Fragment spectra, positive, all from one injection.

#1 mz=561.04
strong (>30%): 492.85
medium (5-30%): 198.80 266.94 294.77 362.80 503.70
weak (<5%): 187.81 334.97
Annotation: Reads as inorganic or metal-containing ion. Observed at 10.6 min.

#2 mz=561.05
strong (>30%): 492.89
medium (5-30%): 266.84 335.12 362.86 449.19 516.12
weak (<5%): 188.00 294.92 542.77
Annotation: Reads as inorganic or metal-containing ion. Observed at 10.7 min.

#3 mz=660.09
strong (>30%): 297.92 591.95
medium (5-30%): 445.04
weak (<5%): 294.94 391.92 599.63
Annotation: Reads as inorganic or metal-containing ion. Observed at 10.9 min.

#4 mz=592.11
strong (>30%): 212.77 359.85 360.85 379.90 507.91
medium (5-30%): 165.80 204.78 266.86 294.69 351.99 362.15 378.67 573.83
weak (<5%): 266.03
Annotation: Reads as inorganic or metal-containing ion. Observed at 11.1 min.

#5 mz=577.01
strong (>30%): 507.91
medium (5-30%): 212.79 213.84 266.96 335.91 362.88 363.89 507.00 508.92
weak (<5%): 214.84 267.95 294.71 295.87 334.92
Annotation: Reads as inorganic or metal-containing ion. Observed at 11.4 min.

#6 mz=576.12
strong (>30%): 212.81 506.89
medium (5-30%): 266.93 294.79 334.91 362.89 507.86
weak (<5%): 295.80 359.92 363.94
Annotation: Reads as inorganic or metal-containing ion. Observed at 11.6 min.

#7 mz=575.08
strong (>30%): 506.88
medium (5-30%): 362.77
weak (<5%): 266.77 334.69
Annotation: Reads as inorganic or metal-containing ion. Observed at 13.5 min.

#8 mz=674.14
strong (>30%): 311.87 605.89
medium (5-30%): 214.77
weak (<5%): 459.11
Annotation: Reads as inorganic or metal-containing ion. Observed at 13.6 min.

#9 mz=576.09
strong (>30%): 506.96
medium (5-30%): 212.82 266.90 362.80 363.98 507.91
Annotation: Reads as inorganic or metal-containing ion. Observed at 13.6 min.

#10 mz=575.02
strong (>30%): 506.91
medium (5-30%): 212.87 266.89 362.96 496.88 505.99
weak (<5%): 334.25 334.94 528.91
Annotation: Reads as inorganic or metal-containing ion. Observed at 15.2 min.

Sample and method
Sample origin: Microcystis aeruginosa
MS platform: LCQ Classic
Title: Microcystis aeruginosa
Keywords: proteomics
